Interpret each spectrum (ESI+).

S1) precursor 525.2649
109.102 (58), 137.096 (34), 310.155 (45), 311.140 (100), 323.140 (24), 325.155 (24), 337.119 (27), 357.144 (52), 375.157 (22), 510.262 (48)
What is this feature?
Fragments with one fitting formula: 137.096 C9H13O+, 109.102 C8H13+. Retention time: 18.9 min.

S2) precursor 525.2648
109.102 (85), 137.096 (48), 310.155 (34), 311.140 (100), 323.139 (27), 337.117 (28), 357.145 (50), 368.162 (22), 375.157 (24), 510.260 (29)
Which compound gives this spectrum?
Fragments with one fitting formula: 137.096 C9H13O+, 109.102 C8H13+. Retention time: 18.9 min.

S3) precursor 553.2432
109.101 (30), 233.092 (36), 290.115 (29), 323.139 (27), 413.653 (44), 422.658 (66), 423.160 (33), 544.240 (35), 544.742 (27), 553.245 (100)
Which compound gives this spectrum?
Fragments with one fitting formula: 109.101 C8H13+. Retention time: 18.9 min.

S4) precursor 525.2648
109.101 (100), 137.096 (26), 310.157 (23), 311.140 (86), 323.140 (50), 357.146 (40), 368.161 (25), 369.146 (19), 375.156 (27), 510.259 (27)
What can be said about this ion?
Fragments with one fitting formula: 109.101 C8H13+. Retention time: 18.9 min.

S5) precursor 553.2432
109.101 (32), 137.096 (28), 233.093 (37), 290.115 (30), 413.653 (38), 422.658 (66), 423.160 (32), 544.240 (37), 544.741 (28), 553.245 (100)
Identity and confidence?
Fragments with one fitting formula: 137.096 C9H13O+, 109.101 C8H13+. Retention time: 18.9 min.

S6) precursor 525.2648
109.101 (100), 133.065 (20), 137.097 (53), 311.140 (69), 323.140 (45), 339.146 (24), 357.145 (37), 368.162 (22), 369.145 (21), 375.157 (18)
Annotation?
Fragments with one fitting formula: 137.097 C9H13O+, 109.101 C8H13+. Retention time: 18.9 min.

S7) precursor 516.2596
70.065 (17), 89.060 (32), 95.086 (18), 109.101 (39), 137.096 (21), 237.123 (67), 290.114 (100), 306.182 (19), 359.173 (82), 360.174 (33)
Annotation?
Fragments with one fitting formula: 137.096 C9H13O+, 109.101 C8H13+, 95.086 C7H11+, 89.060 C4H9O2+, 70.065 C4H8N+. Often a marker: 89.060 (polyethylene glycol unit), 70.065 (proline immonium); isomers are possible. Retention time: 19.0 min.

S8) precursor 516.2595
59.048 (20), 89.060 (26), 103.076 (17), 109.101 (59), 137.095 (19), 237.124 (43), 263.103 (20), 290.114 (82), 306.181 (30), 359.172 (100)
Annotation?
Fragments with one fitting formula: 109.101 C8H13+, 103.076 C5H11O2+, 89.060 C4H9O2+. Often a marker: 89.060 (polyethylene glycol unit); isomers are possible. Retention time: 19.0 min.

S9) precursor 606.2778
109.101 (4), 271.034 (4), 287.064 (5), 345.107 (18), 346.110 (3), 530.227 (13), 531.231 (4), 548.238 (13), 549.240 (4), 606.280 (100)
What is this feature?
Ion C31H41N3NaO8+, likely [M+Na]+ of C31H41N3O8; structure open. Retention time: 19.0 min.
Peak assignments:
  109.101 C8H13+
  287.064 C12H12N2NaO5+
  345.107 C15H18N2NaO6+
  530.227 C28H33N3NaO6+
  606.280 C31H41N3NaO8+ precursor

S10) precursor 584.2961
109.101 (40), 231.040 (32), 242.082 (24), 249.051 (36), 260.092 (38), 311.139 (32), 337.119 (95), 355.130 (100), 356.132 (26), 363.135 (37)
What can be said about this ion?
Tentative composition C31H42N3O8+. Retention time: 19.0 min.
Peak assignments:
  109.101 C8H13+
  231.040 C11H7N2O4+
  242.082 C14H12NO3+
  249.051 C11H9N2O5+
  260.092 C14H14NO4+
  311.139 C18H19N2O3+
  337.119 C19H17N2O4+
  355.130 C19H19N2O5+
  363.135 C21H19N2O4+

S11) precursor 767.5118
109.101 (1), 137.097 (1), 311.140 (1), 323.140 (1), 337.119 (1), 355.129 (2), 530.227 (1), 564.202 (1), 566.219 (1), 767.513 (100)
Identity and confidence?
Fragments with one fitting formula: 137.097 C9H13O+. Retention time: 19.1 min.

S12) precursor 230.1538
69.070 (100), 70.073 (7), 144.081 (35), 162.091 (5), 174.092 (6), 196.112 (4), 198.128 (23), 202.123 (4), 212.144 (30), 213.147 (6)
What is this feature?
[M+H]+ of C15H19NO; a weak lead is 6-prenyltryptophol, CC(C)=CCc1ccc2c(CCO)c[nH]c2c1 or something close to it. Retention time: 19.1 min.
Structure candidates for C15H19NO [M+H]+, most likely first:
  6-prenyltryptophol, CC(C)=CCc1ccc2c(CCO)c[nH]c2c1: 0.11
  5-Prenyltryptophol, CC(C)=CCc1ccc2[nH]cc(CCO)c2c1: 0.09
  something else: 0.80
Peak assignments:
  69.070 C5H9+
  144.081 C10H10N+
  162.091 C10H12NO+
  174.092 C11H12NO+
  196.112 C14H14N+
  198.128 C14H16N+
  202.123 C13H16NO+
  212.144 C15H18N+

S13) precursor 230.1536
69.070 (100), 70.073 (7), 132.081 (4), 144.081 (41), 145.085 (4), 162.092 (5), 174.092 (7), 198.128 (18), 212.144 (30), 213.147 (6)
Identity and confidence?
[M+H]+ of C15H19NO; a weak lead is 6-prenyltryptophol, CC(C)=CCc1ccc2c(CCO)c[nH]c2c1 or something close to it. Retention time: 19.2 min.
Structure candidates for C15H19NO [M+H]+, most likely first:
  6-prenyltryptophol, CC(C)=CCc1ccc2c(CCO)c[nH]c2c1: 0.11
  5-Prenyltryptophol, CC(C)=CCc1ccc2[nH]cc(CCO)c2c1: 0.09
  something else: 0.80
Peak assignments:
  69.070 C5H9+
  132.081 C9H10N+
  144.081 C10H10N+
  162.092 C10H12NO+
  174.092 C11H12NO+
  198.128 C14H16N+
  212.144 C15H18N+

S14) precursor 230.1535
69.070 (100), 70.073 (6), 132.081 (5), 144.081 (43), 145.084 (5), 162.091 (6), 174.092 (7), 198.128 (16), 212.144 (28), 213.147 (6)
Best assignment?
[M+H]+ of C15H19NO; a weak lead is 6-prenyltryptophol, CC(C)=CCc1ccc2c(CCO)c[nH]c2c1 or something close to it. Retention time: 19.2 min.
Structure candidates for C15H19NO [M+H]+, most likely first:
  6-prenyltryptophol, CC(C)=CCc1ccc2c(CCO)c[nH]c2c1: 0.11
  5-Prenyltryptophol, CC(C)=CCc1ccc2[nH]cc(CCO)c2c1: 0.09
  something else: 0.80
Peak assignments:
  69.070 C5H9+
  132.081 C9H10N+
  144.081 C10H10N+
  162.091 C10H12NO+
  174.092 C11H12NO+
  198.128 C14H16N+
  212.144 C15H18N+

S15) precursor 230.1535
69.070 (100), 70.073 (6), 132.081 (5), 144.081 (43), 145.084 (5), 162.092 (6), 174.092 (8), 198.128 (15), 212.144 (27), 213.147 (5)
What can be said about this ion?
[M+H]+ of C15H19NO; a weak lead is 6-prenyltryptophol, CC(C)=CCc1ccc2c(CCO)c[nH]c2c1 or something close to it. Class: Indoles and derivatives. Retention time: 19.2 min.
Structure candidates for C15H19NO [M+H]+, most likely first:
  6-prenyltryptophol, CC(C)=CCc1ccc2c(CCO)c[nH]c2c1: 0.11
  5-Prenyltryptophol, CC(C)=CCc1ccc2[nH]cc(CCO)c2c1: 0.09
  something else: 0.80
Peak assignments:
  69.070 C5H9+
  132.081 C9H10N+
  144.081 C10H10N+
  162.092 C10H12NO+
  174.092 C11H12NO+
  198.128 C14H16N+
  212.144 C15H18N+

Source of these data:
Source: Streptomyces
MS platform: maXis
Preparation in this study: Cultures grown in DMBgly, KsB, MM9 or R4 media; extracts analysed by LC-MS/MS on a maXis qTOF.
Sample metadata: strain: SW4; medium: R4
Project: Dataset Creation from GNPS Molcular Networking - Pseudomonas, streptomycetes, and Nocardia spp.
